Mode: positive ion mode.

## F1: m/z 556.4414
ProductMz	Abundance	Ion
89.060	100	C4H9O2+
133.086	75	C6H13O3+
177.112	25	C8H17O4+
283.174	5	C12H27O7+
327.201	4	C14H31O8+
371.228	31	C16H35O9+
Call: [M+NH4]+ of C28H58O9; probably Octaethylene glycol monododecyl ether, CCCCCCCCCCCCOCCOCCOCCOCCOCCOCCOCCOCCO or a near isomer. Likely class: Organooxygen compounds. (p = 0.75). Retention time: 340 s.
Ranked candidates for C28H58O9 [M+NH4]+: Octaethylene glycol monododecyl ether, CCCCCCCCCCCCOCCOCCOCCOCCOCCOCCOCCOCCO: 0.75 | other: 0.25

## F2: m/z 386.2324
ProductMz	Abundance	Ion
95.086	5	C7H11+
119.086	100	C9H11+
133.065	7	C9H9O+
135.080	9	C9H11O+
162.113	6	C7H16NO3+
167.166	5
249.890	4
325.330	20
Call: Tentative composition C23H32NO4+. (p = 0.50). Retention time: 341 s.

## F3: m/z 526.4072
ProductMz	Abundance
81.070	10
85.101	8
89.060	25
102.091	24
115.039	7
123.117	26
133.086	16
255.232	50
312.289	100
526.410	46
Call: Small ions: 133.086 C6H13O3+, 123.117 C9H15+, 115.039 C5H7O3+, 102.091 C5H12NO+, 89.060 C4H9O2+, 85.101 C6H13+, 81.070 C6H9+. Commonly read as 133.086 (polyethylene glycol unit), 89.060 (polyethylene glycol unit), though other structures fit. Ranked ion formulas (unconfirmed): C30H56NO6+ (93% of fragment height). Retention time: 343 s.

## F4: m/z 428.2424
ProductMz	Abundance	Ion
89.060	6
99.044	10	C5H7O2+
107.085	4	C8H11+
121.065	8	C8H9O+
133.065	100	C9H9O+
151.075	19	C9H11O2+
165.091	5	C10H13O2+
249.112	60	C14H17O4+
271.154	13	C14H23O5+
Call: Tentative composition C25H34NO5+. (p = 0.52). Retention time: 346 s.

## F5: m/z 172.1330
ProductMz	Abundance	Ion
83.086	8	C6H11+ (loss of C3H7NO2)
95.085	8	C7H11+ (loss of C2H7NO2)
109.101	100	C8H13+ (loss of CH5NO2)
119.086	6	C9H11+ (loss of 2 H2O + NH3)
125.961	8
130.966	13
137.096	6	C9H13O+ (loss of H2O + NH3)
148.977	40
155.107	12	C9H15O2+ (loss of NH3)
Call: C9H18NO2+; most likely C9H14O2 as [M+NH4]+. No structure assigned. (p = 0.86). Retention time: 346 s.

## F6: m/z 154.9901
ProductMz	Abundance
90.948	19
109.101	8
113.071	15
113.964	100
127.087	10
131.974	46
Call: Likely inorganic or metal-containing ion. (p = 0.80). Retention time: 347 s.

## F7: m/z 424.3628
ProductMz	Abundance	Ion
85.101	16	C6H13+
89.060	100
107.070	4	C4H11O3+
133.086	60
151.097	4	C6H15O4+
177.112	12
195.123	5	C8H19O5+
239.149	29	C10H23O6+
257.248	5
407.337	37	C22H47O6+ (loss of NH3)
Call: [M+NH4]+ of C22H46O6; probably Laureth-5, CCCCCCCCCCCCOCCOCCOCCOCCOCCO or a near isomer. (p = 0.82). Retention time: 348 s.
Ranked candidates for C22H46O6 [M+NH4]+: Laureth-5, CCCCCCCCCCCCOCCOCCOCCOCCOCCO: 0.82 | other: 0.18

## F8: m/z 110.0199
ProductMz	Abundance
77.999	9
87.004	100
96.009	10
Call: Probably not a sample metabolite as such: magnesium adduct ion, MgC2H4N3O+. (p = 0.92). Retention time: 349 s.

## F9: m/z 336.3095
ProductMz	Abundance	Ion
81.070	10	C6H9+
83.086	10	C6H11+
85.101	17	C6H13+
89.060	100
95.086	13	C7H11+
97.101	8	C7H13+
109.101	7	C8H13+
133.086	30
151.097	77	C6H15O4+
319.283	24
Call: [M+NH4]+ of C18H38O4; probably Triethylene Glycol Monododecyl Ether, CCCCCCCCCCCCOCCOCCOCCO or a near isomer. (p = 0.70). Retention time: 349 s.
Ranked candidates for C18H38O4 [M+NH4]+: Triethylene Glycol Monododecyl Ether, CCCCCCCCCCCCOCCOCCOCCO: 0.70 | 2-[2-[2-(10-methylundecoxy)ethoxy]ethoxy]ethanol, CC(C)CCCCCCCCCOCCOCCOCCO: 0.06 | 2-[2-[2-(3-methylundecoxy)ethoxy]ethoxy]ethanol, CCCCCCCCC(C)CCOCCOCCOCCO: 0.05 | 2-[2-[2-(9-methylundecoxy)ethoxy]ethoxy]ethanol, CCC(C)CCCCCCCCOCCOCCOCCO: 0.04 | 2-[2-[2-(5-methylundecoxy)ethoxy]ethoxy]ethanol, CCCCCCC(C)CCCCOCCOCCOCCO: 0.03 | other: 0.12

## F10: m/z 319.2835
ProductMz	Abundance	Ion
85.101	20	C6H13+
89.060	100
90.950	5
123.117	9	C9H15+
133.086	10
151.096	42	C6H15O4+
157.013	5
191.180	20
273.221	7
301.213	5
Call: [M+H]+ of C18H38O4; probably Triethylene Glycol Monododecyl Ether, CCCCCCCCCCCCOCCOCCOCCO or a near isomer. (p = 0.77). Retention time: 350 s.
Ranked candidates for C18H38O4 [M+H]+: Triethylene Glycol Monododecyl Ether, CCCCCCCCCCCCOCCOCCOCCO: 0.77 | other: 0.23

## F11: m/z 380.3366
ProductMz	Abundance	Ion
80.948	9
85.101	10	C6H13+
89.060	100
133.086	46
165.150	6
177.112	7
195.123	34	C8H19O5+
302.027	6
344.224	23
363.310	48	C20H43O5+ (loss of NH3)
Call: [M+NH4]+ of C20H42O5; probably 3,6,9,12-Tetraoxatetracosan-1-ol, CCCCCCCCCCCCOCCOCCOCCOCCO or a near isomer. Likely class: Organooxygen compounds. (p = 0.80). Retention time: 350 s.
Ranked candidates for C20H42O5 [M+NH4]+: 3,6,9,12-Tetraoxatetracosan-1-ol, CCCCCCCCCCCCOCCOCCOCCOCCO: 0.80 | 2-[2-[2-[2-(3-methylundecoxy)ethoxy]ethoxy]ethoxy]ethanol, CCCCCCCCC(C)CCOCCOCCOCCOCCO: 0.06 | other: 0.14

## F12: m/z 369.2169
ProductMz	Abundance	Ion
105.070	17	C8H9+
114.091	9	C6H12NO+
131.118	4	C6H15N2O+
135.044	8	C8H7O2+
154.078	15	C12H10+•
177.066	100	C9H9N2O2+
214.945	5
219.113	46	C12H15N2O2+
274.982	4
369.216	28	C22H29N2O3+ (precursor)
Call: C22H29N2O3+; most likely C22H28N2O3 as [M+H]+. No structure assigned. (p = 0.85). Retention time: 351 s.

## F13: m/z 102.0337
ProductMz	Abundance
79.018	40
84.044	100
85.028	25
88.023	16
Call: Unassigned. Retention time: 352 s.

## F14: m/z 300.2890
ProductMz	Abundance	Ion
81.070	10	C6H9+
83.086	9	C6H11+
85.101	15	C6H13+
95.085	18	C7H11+
97.101	5	C7H13+
109.101	8	C8H13+
123.117	6	C9H15+
282.279	22	C18H36NO+ (loss of H2O)
283.263	72	C18H35O2+ (loss of NH3)
300.289	100	C18H38NO2+ (precursor)
Call: [M+H]+ of C18H37NO2; probably Palmitoylethanolamide, CCCCCCCCCCCCCCCC(=O)NCCO or a near isomer. (p = 0.76). Retention time: 354 s.
Ranked candidates for C18H37NO2 [M+H]+: Palmitoylethanolamide, CCCCCCCCCCCCCCCC(=O)NCCO: 0.76 | 2-aminoethyl hexadecanoate, CCCCCCCCCCCCCCCC(=O)OCCN: 0.04 | other: 0.20

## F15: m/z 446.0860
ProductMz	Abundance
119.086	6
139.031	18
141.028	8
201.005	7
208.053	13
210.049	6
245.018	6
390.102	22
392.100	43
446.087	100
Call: Small ions: 119.086 C9H11+. Retention time: 354 s.

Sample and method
Species: Homo sapiens
Instrument: Q Exactive
Study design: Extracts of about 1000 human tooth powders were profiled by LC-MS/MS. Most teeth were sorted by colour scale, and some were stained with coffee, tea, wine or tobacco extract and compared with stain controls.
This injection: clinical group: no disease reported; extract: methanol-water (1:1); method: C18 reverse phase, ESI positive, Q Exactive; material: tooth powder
Title: phase2 1000 teeth
Accession: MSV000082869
